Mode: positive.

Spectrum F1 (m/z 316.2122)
- 40-100%: 102.0914 [C5H12NO+] / 316.2120 [C16H30NO5+ precursor]
- 10-40%: 123.1168 [C9H15+]
- 0-10%: 81.0700 / 84.0811 / 115.0391 / 149.0591 / 200.1321 / 281.0996 / 299.1128 / 310.1390
Best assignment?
Ion C16H30NO5+, likely [M+H]+ of C16H29NO5; structure open. Confidence 0.90. RT = 111 s.
Structure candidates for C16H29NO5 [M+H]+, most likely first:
  COC(=O)CCC(=O)OCCN1C(C)(C)CC(O)CC1(C)C, p=11%
  CC1(C)CC(OC(=O)CCCC(=O)O)CC(C)(C)N1CCO (in silico), p=3%
  COC(=O)CCC(=O)OC1CC(C)(C)N(CCO)C(C)(C)C1 (in silico), p=3%
  none of these, p=83%

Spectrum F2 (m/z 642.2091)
- 40-100%: 76.0218 [C2H6NS+] / 162.0220 [C5H8NO3S+] / 179.0485 / 308.0906
- 10-40%: 116.0166 [C4H6NOS+] / 130.0501 [C5H8NO3+] / 144.0114 [C5H6NO2S+] / 233.0591 / 271.1073 / 287.1025 / 335.1227
- 0-10%: 84.0445 [C4H6NO+] / 170.0272 / 215.0498 / 229.0979 / 243.1124 / 245.0590 / 245.0920 / 259.1081 / 281.0957 / 289.1179 / 290.0802 / 299.1043 / 305.1117 / 317.1126 / 472.1684 / 539.2485 / 620.2307
Annotation?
Ion formula probably C26H36N5O12S+. Class: Carboxylic acids and derivatives. Confidence 0.62. RT = 104 s

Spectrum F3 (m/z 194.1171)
- 40-100%: 135.0440 [C8H7O2+] / 194.1174 [C11H16NO2+ precursor]
- 10-40%: 177.1022
- 0-10%: 98.0601 [C5H8NO+] / 107.0490 [C7H7O+] / 149.1075
What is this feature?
Ion formula probably C11H16NO2+. This scan alone may not settle the call. Confidence 0.50. RT = 107 s

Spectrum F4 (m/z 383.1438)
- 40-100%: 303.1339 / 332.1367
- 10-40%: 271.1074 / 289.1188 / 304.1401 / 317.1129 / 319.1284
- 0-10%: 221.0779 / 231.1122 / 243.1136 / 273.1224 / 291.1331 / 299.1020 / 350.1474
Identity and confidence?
Precursor loses CH2O2 + H2O to 319.1284. Formula candidates: C17H23N2O8+ 0.09. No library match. RT = 108 s

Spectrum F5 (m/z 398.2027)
- 40-100%: 85.0285 [C4H5O2+] / 97.0285 [C5H5O2+] / 115.0390 [C5H7O3+] / 127.0390 [C6H7O3+] / 133.0496 [C5H9O4+] / 145.0496 [C6H9O4+]
- 10-40%: 87.0443 [C4H7O2+] / 163.0602 [C6H11O5+] / 241.0710 / 259.0813
- 0-10%: 81.0337 [C5H5O+] / 91.0393 [C3H7O3+] / 95.0855 [C7H11+] / 99.0441 [C5H7O2+] / 103.0389 [C4H7O3+] / 109.0282 [C6H5O2+] / 111.0803 [C7H11O+] / 123.0804 [C8H11O+] / 150.0759 / 153.0913 / 165.0915 / 183.1020 [C10H15O3+] / 193.0491 [C10H9O4+] / 201.1121 [C10H17O4+] / 223.0601 / 231.1231 [C11H19O5+] / 277.0918 / 295.1025 [C11H19O9+]
What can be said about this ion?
Tentatively C=C(C)CCOC1OC(COC2OCC(O)C(O)C2O)C(O)C(O)C1O or a related isomer (C16H28O10, [M+NH4]+). Class: Fatty Acyls. Confidence 0.52. RT = 105 s.
Structure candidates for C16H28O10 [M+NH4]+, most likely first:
  C=C(C)CCOC1OC(COC2OCC(O)C(O)C2O)C(O)C(O)C1O, p=8%
  C=C(C)CCOC1OC(COC2OC(CO)C(O)C2O)C(O)C(O)C1O, p=5%
  CCC=CCOC1OC(COC2OCC(O)C(O)C2O)C(O)C(O)C1O, p=5%
  none of these, p=82%

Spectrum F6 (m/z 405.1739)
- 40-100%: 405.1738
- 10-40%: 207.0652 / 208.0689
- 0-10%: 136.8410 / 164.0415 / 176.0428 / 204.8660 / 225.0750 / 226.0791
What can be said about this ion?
Ion formula C16H30NaO10+; adduct and structure open. Another ion of the same compound would help confirm this. RT = 120 s

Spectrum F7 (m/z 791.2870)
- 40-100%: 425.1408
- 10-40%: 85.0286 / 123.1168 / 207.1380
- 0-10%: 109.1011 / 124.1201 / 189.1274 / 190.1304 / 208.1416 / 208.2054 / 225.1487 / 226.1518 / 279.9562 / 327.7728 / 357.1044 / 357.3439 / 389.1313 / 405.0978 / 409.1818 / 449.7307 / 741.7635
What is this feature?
Low-mass fragments fit 123.1168 C9H15+, 85.0286 C4H5O2+. No confident formula. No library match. RT = 112 s

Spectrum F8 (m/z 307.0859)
- 40-100%: 307.0857 [C13H15N4O3S+ precursor]
- 10-40%: 124.0870 [C6H10N3+ from *Nc1nc(C)cc(C)n1] / 184.0064 [C7H6NO3S+ from *S(=O)(=O)c1ccc(NC=O)cc1] / 204.0439 [C6H10N3O3S+] / 241.1085 [C13H13N4O+]
- 0-10%: 93.0336 [C6H5O+] / 95.0603 [C5H7N2+] / 96.0683 / 108.0445 [C6H6NO+] / 120.0444 [C7H6NO+ from *c1ccc(NC=O)cc1] / 122.0711 [C6H8N3+ from *Nc1nc(C)cc(C)n1] / 123.0791 [C6H9N3+•] / 136.0394 [C7H6NO2+] / 138.0553 [C7H8NO2+] / 148.0505 [C7H6N3O+] / 186.0331 / 213.1133
Annotation?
[M+H]+ of C13H14N4O3S, probably Cc1cc(C)nc(NS(=O)(=O)c2ccc(NC=O)cc2)n1. Confidence 0.73. RT = 120 s.
Structure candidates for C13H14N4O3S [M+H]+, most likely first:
  Cc1cc(C)nc(NS(=O)(=O)c2ccc(NC=O)cc2)n1, p=73%
  none of these, p=27%

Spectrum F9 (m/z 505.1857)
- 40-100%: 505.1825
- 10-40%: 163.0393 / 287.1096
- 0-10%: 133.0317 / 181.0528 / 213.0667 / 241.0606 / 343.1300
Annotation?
Formula candidates: C21H33N2O10S+ 0.57. If C21H33N2O10S+: main product ions: 343.1300 C18H19N2O5+, 287.1096 C8H19N2O9+, 241.0606 C13H9N2O3+, 181.0528 C6H13O4S+, 163.0393 C9H7O3+, 133.0317 C5H9O2S+. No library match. RT = 116 s

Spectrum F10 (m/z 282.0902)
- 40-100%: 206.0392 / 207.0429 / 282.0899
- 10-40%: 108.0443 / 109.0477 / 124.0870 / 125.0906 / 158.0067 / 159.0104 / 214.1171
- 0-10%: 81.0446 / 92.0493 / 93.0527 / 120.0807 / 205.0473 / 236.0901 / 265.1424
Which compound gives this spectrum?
Low-mass fragments fit 124.0870 C6H10N3+, 120.0807 C8H10N+, 108.0443 C6H6NO+, 92.0493 C6H6N+. Possible markers: 120.0807 (phenylalanine immonium). No confident formula. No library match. RT = 120 s

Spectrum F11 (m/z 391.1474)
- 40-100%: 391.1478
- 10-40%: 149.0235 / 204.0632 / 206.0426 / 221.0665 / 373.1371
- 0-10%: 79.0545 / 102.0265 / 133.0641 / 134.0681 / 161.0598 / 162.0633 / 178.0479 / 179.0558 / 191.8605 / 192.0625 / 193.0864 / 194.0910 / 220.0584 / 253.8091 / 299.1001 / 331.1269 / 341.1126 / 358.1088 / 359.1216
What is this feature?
Precursor loses H2O to 373.1371, CH4O to 359.1216, C2H4O2 to 331.1269. No confident formula. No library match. RT = 104 s

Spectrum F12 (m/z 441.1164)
- 40-100%: 441.1159 [C21H22NaO9+ precursor]
- 10-40%: 239.0368 [C5H12NaO9+] / 279.0660 [C17H11O4+] / 297.0769 [C17H13O5+] / 330.1162
- 0-10%: 150.0745 / 313.9576
Identity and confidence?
Ion formula probably C21H22NaO9+. This scan alone may not settle the call. Confidence 0.73. RT = 112 s.
Structure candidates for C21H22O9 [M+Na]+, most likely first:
  Liquiritin, O=C1CC(c2ccc(OC3OC(CO)C(O)C(O)C3O)cc2)Oc2cc(O)ccc21, p=22%
  none of these, p=78%

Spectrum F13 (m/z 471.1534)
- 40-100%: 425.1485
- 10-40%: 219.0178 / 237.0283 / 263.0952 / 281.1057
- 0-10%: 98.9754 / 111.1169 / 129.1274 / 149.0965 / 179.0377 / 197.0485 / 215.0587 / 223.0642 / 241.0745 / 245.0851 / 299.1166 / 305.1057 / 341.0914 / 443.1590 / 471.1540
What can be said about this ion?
Precursor loses CH2O2 to 425.1485. Formula candidates: C18H31O12S+ 0.63. If C18H31O12S+: fragments: 443.1590 C17H31O11S+, 425.1485 C17H29O10S+, 305.1057 C13H21O6S+, 299.1166 C11H23O7S+, 281.1057 C11H21O6S+, 263.0952 C11H19O5S+, 223.0642 C8H15O5S+, 219.0178 C4H11O8S+, 215.0587 C6H15O6S+, 197.0485 C6H13O5S+, 149.0965 C10H13O+, 129.1274 C8H17O+. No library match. RT = 114 s

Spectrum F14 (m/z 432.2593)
- 40-100%: 123.1168 [C9H15+] / 207.1380 [C13H19O2+]
- 10-40%: 85.0285 [C4H5O2+] / 147.1171 [C11H15+] / 163.0387 [C9H7O3+] / 164.0424 / 189.1275 [C13H17O+] / 218.1015 [C9H16NO5+] / 225.1489 [C13H21O3+]
- 0-10%: 81.0702 [C6H9+] / 95.0859 / 105.0695 / 109.0653 / 109.1012 [C8H13+] / 119.0854 / 121.1011 [C9H13+] / 125.0597 / 145.1018 / 149.0963 [C10H13O+] / 171.1165 / 235.1321
What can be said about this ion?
Ion C21H38NO8+, likely [M+NH4]+ of C21H34O8; structure open. Confidence 0.73. RT = 113 s

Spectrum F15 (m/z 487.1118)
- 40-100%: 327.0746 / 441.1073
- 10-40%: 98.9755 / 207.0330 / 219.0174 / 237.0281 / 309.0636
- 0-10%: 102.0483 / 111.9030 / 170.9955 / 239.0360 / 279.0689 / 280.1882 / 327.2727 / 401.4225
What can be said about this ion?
Likely metal adduct ion. Confidence 0.55. RT = 112 s

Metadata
Organism: Cucumis melo (melon)
Acquired on: Q Exactive
Material: leaves
Treatment: Pseudomonas chlororaphis 1606 alone
Time: 5 days
Study: bacterized leaves
Tags: Leaves changes after bacterization
